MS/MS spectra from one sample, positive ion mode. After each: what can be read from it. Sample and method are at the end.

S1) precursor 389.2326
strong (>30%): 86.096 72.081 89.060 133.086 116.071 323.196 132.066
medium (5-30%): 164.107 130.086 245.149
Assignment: By mass alone: 164.107 C10H14NO+, 132.066 C5H10NO3+, 130.086 C6H12NO2+, 116.071 C5H10NO2+, 89.060 C4H9O2+, 86.096 C5H12N+, 72.081 C4H10N+. Possible markers: 89.060 (polyethylene glycol unit), 86.096 (leucine or isoleucine immonium). Retention time: 2.2 min.

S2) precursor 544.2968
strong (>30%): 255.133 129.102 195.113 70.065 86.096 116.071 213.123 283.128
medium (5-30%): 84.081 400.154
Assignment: By mass alone: 129.102 C6H13N2O+, 116.071 C5H10NO2+, 86.096 C5H12N+, 84.081 C5H10N+, 70.065 C4H8N+. Possible markers: 86.096 (leucine or isoleucine immonium), 84.081 (lysine or pipecolate immonium), 70.065 (proline immonium). Tentative formulas, best first: C24H42N5O9+ 0.13. Retention time: 2.2 min.

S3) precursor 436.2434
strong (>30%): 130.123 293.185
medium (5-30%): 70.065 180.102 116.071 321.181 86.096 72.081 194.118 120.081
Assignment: Tentative composition C22H34N3O6+. Confidence 0.61. Retention time: 2.2 min.
Possible structures for C22H33N3O6 [M+H]+ (probability): 4% CCOC(=O)C1=C(C)NC(=O)NC1c1ccc(OCC(O)CN(CC)CC)c(OC)c1; 4% CCOC(=O)C1=C(C)NC(=O)NC1c1ccc(OC)c(OCC(O)CN(CC)CC)c1; 3% COCC(=O)Nc1ccc2c(c1)OCC(C)N(C(C)=O)CC(C)C(OC)CN(C)C2=O; 89% not listed
Peak formulas, by exact mass: 70.065 = C4H8N+; 72.081 = C4H10N+; 86.096 = C5H12N+; 116.071 = C5H10NO2+; 120.081 = C8H10N+; 130.123 = C7H16NO+; 180.102 = C10H14NO2+; 194.118 = C11H16NO2+; 293.185 = C16H25N2O3+; 321.181 = C17H25N2O4+

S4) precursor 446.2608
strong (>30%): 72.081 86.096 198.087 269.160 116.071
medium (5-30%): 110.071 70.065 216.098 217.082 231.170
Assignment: Tentative composition C19H36N5O7+. Confidence 0.84. Retention time: 2.2 min.
Peak formulas, by exact mass: 70.065 = C4H8N+; 72.081 = C4H10N+; 86.096 = C5H12N+; 110.071 = C5H8N3+; 116.071 = C5H10NO2+; 198.087 = C8H12N3O3+; 216.098 = C8H14N3O4+; 217.082 = C8H13N2O5+; 231.170 = C11H23N2O3+

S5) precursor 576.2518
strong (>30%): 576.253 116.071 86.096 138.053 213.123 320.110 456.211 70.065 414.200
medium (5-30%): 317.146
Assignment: C26H39N3NaO10+; most likely C26H39N3O10 as [M+Na]+. No structure assigned. This ion alone may not settle the call. Confidence 0.82. Retention time: 2.3 min.
Peak formulas, by exact mass: 70.065 = C4H8N+; 86.096 = C5H12N+; 116.071 = C5H10NO2+; 138.053 = C5H9NNaO2+; 213.123 = C10H17N2O3+; 317.146 = C15H22N2NaO4+; 414.200 = C20H29N3NaO5+; 576.253 = C26H39N3NaO10+ precursor

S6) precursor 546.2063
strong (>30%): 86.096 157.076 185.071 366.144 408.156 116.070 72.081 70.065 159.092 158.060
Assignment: Neutral losses: C6H12O6 to 366.144. By mass alone: 159.092 C10H11N2+, 157.076 C10H9N2+, 116.070 C5H10NO2+, 86.096 C5H12N+, 72.081 C4H10N+, 70.065 C4H8N+. Possible markers: 159.092 (tryptophan immonium), 86.096 (leucine or isoleucine immonium), 70.065 (proline immonium). Tentative formulas, best first: C26H32N3O10+ 0.13. Retention time: 2.3 min.

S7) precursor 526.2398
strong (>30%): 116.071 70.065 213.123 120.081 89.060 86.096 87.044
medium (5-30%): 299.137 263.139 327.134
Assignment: By mass alone: 120.081 C8H10N+, 116.071 C5H10NO2+, 89.060 C4H9O2+, 87.044 C4H7O2+, 86.096 C5H12N+, 70.065 C4H8N+. Possible markers: 120.081 (phenylalanine immonium), 89.060 (polyethylene glycol unit), 86.096 (leucine or isoleucine immonium). Retention time: 2.3 min.

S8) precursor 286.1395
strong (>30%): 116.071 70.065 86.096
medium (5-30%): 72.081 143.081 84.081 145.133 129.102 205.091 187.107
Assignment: C12H20N3O5+; most likely C12H19N3O5 as [M+H]+. No structure assigned. Class: Carboxylic acids and derivatives. Confidence 0.77. Retention time: 2.3 min.
Peak formulas, by exact mass: 70.065 = C4H8N+; 72.081 = C4H10N+; 84.081 = C5H10N+; 86.096 = C5H12N+; 116.071 = C5H10NO2+; 129.102 = C6H13N2O+; 143.081 = C6H11N2O2+; 145.133 = C7H17N2O+; 187.107 = C8H15N2O3+ (C4H5NO2 lost)

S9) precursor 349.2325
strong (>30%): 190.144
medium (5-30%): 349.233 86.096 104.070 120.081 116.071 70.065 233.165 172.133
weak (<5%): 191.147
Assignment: C16H33N2O6+; most likely C16H32N2O6 as [M+H]+. No structure assigned. Class: Carboxylic acids and derivatives. Confidence 0.76. Retention time: 2.3 min.
Peak formulas, by exact mass: 70.065 = C4H8N+; 86.096 = C5H12N+; 104.070 = C4H10NO2+; 116.071 = C5H10NO2+; 120.081 = C8H10N+; 172.133 = C9H18NO2+; 190.144 = C9H20NO3+; 233.165 = C14H21N2O+; 349.233 = C16H33N2O6+ precursor

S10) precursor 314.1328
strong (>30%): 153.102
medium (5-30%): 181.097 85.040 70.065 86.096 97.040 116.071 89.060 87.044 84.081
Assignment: By mass alone: 153.102 C8H13N2O+, 116.071 C5H10NO2+, 97.040 C4H5N2O+, 89.060 C4H9O2+, 87.044 C4H7O2+, 86.096 C5H12N+, 85.040 C3H5N2O+, 84.081 C5H10N+, 70.065 C4H8N+. Retention time: 2.4 min.

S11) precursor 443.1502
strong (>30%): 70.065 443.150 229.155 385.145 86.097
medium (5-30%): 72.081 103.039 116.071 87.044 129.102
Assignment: By mass alone: 116.071 C5H10NO2+, 103.039 C4H7O3+, 87.044 C4H7O2+, 86.097 C5H12N+, 72.081 C4H10N+, 70.065 C4H8N+. Possible markers: 86.097 (leucine or isoleucine immonium), 70.065 (proline immonium). Retention time: 2.5 min.

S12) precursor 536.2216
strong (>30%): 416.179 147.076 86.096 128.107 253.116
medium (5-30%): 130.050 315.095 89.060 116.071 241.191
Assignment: Tentative composition C23H35N3NaO10+. This ion alone may not settle the call. Confidence 0.69. Retention time: 2.5 min.
Peak formulas, by exact mass: 86.096 = C5H12N+; 89.060 = C4H9O2+; 116.071 = C5H10NO2+; 128.107 = C7H14NO+; 130.050 = C5H8NO3+; 147.076 = C5H11N2O3+; 241.191 = C13H25N2O2+; 253.116 = C10H18N2NaO4+; 315.095 = C14H16N2NaO5+

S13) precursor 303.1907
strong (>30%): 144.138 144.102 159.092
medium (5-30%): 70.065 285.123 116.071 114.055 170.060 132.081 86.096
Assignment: C14H27N2O5+; most likely C14H26N2O5 as [M+H]+. No structure assigned. Class: Carboxylic acids and derivatives. Confidence 0.82. Retention time: 2.5 min.
Peak formulas, by exact mass: 70.065 = C4H8N+; 86.096 = C5H12N+; 114.055 = C5H8NO2+; 116.071 = C5H10NO2+; 132.081 = C9H10N+; 144.102 = C7H14NO2+; 144.138 = C8H18NO+; 159.092 = C10H11N2+

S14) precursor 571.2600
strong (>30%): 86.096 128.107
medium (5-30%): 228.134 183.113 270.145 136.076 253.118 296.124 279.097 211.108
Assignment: By mass alone: 136.076 C8H10NO+, 128.107 C7H14NO+, 86.096 C5H12N+. Possible markers: 86.096 (leucine or isoleucine immonium). Tentative formulas, best first: C25H39N4O11+ 0.09. Retention time: 2.5 min.

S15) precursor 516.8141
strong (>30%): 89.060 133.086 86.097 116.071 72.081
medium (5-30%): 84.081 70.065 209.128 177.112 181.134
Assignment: By mass alone: 116.071 C5H10NO2+, 89.060 C4H9O2+, 86.097 C5H12N+, 84.081 C5H10N+, 72.081 C4H10N+, 70.065 C4H8N+. Possible markers: 89.060 (polyethylene glycol unit), 86.097 (leucine or isoleucine immonium), 84.081 (lysine or pipecolate immonium). Retention time: 2.6 min.

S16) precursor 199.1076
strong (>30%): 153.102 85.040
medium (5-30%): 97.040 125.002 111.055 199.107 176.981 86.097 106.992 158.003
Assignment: C9H15N2O3+; most likely C9H14N2O3 as [M+H]+. No structure assigned. Class: Carboxylic acids and derivatives. Confidence 0.84. Retention time: 2.7 min.
Peak formulas, by exact mass: 85.040 = C3H5N2O+; 86.097 = C5H12N+; 97.040 = C4H5N2O+; 111.055 = C5H7N2O+ (C4H8O2 lost); 153.102 = C8H13N2O+ (CH2O2 lost); 199.107 = C9H15N2O3+ precursor

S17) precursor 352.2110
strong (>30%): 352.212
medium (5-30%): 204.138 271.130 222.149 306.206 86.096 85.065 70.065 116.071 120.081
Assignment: Tentative composition C19H30NO5+. A better scan would help confirm this. Confidence 0.64. Retention time: 2.7 min.
Peak formulas, by exact mass: 70.065 = C4H8N+; 85.065 = C5H9O+; 86.096 = C5H12N+; 116.071 = C5H10NO2+; 120.081 = C8H10N+; 204.138 = C13H18NO+; 222.149 = C13H20NO2+; 306.206 = C18H28NO3+ (CH2O2 lost); 352.212 = C19H30NO5+ precursor

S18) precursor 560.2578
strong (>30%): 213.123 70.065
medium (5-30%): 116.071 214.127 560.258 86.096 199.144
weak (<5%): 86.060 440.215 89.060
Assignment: Tentative composition C26H39N3NaO9+. This ion alone may not settle the call. Confidence 0.69. Retention time: 2.8 min.
Peak formulas, by exact mass: 70.065 = C4H8N+; 86.060 = C4H8NO+; 86.096 = C5H12N+; 89.060 = C4H9O2+; 116.071 = C5H10NO2+; 199.144 = C10H19N2O2+; 213.123 = C10H17N2O3+; 440.215 = C22H31N3NaO5+; 560.258 = C26H39N3NaO9+ precursor

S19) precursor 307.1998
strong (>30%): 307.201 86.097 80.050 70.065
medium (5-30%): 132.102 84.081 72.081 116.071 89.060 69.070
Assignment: Tentative composition C17H27N2O3+. The call may need more than this one scan. Confidence 0.53. Retention time: 2.8 min.
Peak formulas, by exact mass: 69.070 = C5H9+; 70.065 = C4H8N+; 72.081 = C4H10N+; 80.050 = C5H6N+; 84.081 = C5H10N+; 86.097 = C5H12N+; 116.071 = C5H10NO2+; 132.102 = C6H14NO2+; 307.201 = C17H27N2O3+ precursor

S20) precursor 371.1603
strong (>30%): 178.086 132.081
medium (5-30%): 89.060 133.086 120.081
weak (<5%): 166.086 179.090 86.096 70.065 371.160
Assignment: Tentative composition C20H23N2O5+. This ion alone may not settle the call. Confidence 0.56. Retention time: 2.9 min.
Peak formulas, by exact mass: 86.096 = C5H12N+; 120.081 = C8H10N+; 132.081 = C9H10N+; 166.086 = C9H12NO2+; 178.086 = C10H12NO2+; 371.160 = C20H23N2O5+ precursor

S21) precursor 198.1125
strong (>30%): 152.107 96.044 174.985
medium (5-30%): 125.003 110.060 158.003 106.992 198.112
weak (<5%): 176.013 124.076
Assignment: Tentative composition C10H16NO3+. Confidence 0.62. Retention time: 3.0 min.
Peak formulas, by exact mass: 96.044 = C5H6NO+; 110.060 = C6H8NO+ (C4H8O2 lost); 152.107 = C9H14NO+ (CH2O2 lost); 198.112 = C10H16NO3+ precursor

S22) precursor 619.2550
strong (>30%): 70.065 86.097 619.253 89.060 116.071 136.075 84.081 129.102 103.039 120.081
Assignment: By mass alone: 120.081 C8H10N+, 116.071 C5H10NO2+, 103.039 C4H7O3+, 89.060 C4H9O2+, 86.097 C5H12N+, 84.081 C5H10N+, 70.065 C4H8N+. Possible markers: 120.081 (phenylalanine immonium), 89.060 (polyethylene glycol unit), 86.097 (leucine or isoleucine immonium). Tentative formulas, best first: C23H43N2O17+ 0.46. Retention time: 3.0 min.

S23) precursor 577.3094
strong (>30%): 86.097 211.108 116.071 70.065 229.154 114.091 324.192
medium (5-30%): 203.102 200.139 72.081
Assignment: By mass alone: 116.071 C5H10NO2+, 114.091 C6H12NO+, 86.097 C5H12N+, 72.081 C4H10N+, 70.065 C4H8N+. Possible markers: 86.097 (leucine or isoleucine immonium), 70.065 (proline immonium). Retention time: 3.0 min.

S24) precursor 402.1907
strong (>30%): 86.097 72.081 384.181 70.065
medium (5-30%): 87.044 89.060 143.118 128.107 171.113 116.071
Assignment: Tentative composition C22H28NO6+. Confidence 0.57. Retention time: 3.1 min.
Peak formulas, by exact mass: 70.065 = C4H8N+; 72.081 = C4H10N+; 86.097 = C5H12N+; 87.044 = C4H7O2+; 116.071 = C5H10NO2+; 128.107 = C7H14NO+; 384.181 = C22H26NO5+ (H2O lost)

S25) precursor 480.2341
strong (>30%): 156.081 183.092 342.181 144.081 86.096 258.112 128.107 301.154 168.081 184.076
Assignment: By mass alone: 156.081 C11H10N+, 144.081 C10H10N+, 128.107 C7H14NO+, 86.096 C5H12N+. Tentative formulas, best first: C23H34N3O8+ 0.14. Retention time: 3.2 min.

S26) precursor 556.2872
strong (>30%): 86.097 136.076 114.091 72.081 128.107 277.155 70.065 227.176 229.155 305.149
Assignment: By mass alone: 136.076 C8H10NO+, 128.107 C7H14NO+, 114.091 C6H12NO+, 86.097 C5H12N+, 72.081 C4H10N+, 70.065 C4H8N+. Possible markers: 136.076 (tyrosine immonium), 86.097 (leucine or isoleucine immonium), 70.065 (proline immonium). Retention time: 3.3 min.

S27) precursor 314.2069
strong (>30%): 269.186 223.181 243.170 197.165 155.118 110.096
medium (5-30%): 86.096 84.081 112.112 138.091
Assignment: C15H28N3O4+; most likely C15H27N3O4 as [M+H]+. No structure assigned. Class: Carboxylic acids and derivatives. Confidence 0.81. Retention time: 3.4 min.
Peak formulas, by exact mass: 84.081 = C5H10N+; 86.096 = C5H12N+; 110.096 = C7H12N+; 112.112 = C7H14N+; 138.091 = C8H12NO+; 155.118 = C8H15N2O+; 197.165 = C11H21N2O+; 223.181 = C13H23N2O+ (C2H5NO3 lost); 243.170 = C12H23N2O3+ (C3H5NO lost); 269.186 = C14H25N2O3+ (CH3NO lost)

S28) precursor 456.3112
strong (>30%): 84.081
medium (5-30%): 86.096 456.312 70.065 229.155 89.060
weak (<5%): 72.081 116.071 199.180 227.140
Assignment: By mass alone: 89.060 C4H9O2+, 86.096 C5H12N+, 84.081 C5H10N+, 70.065 C4H8N+. Possible markers: 86.096 (leucine or isoleucine immonium), 84.081 (lysine or pipecolate immonium), 70.065 (proline immonium). Retention time: 3.5 min.

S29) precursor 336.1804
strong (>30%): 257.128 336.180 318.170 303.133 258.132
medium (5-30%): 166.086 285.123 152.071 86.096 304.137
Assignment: Neutral losses: H2O to 318.170. By mass alone: 152.071 C8H10NO2+, 86.096 C5H12N+. Possible markers: 86.096 (leucine or isoleucine immonium). Retention time: 3.5 min.

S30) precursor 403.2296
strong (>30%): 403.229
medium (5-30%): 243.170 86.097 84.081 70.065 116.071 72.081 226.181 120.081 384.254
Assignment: By mass alone: 120.081 C8H10N+, 116.071 C5H10NO2+, 86.097 C5H12N+, 84.081 C5H10N+, 72.081 C4H10N+, 70.065 C4H8N+. Possible markers: 120.081 (phenylalanine immonium), 86.097 (leucine or isoleucine immonium), 84.081 (lysine or pipecolate immonium). Retention time: 3.5 min.

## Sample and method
Organism: Homo sapiens
Mass spectrometer: Q Exactive
Study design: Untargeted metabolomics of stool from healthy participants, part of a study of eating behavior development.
This injection: extract: ethanol-water (9:1); material: stool; clinical group: healthy; method: C18 RP-UHPLC, Q Exactive, positive mode
Title: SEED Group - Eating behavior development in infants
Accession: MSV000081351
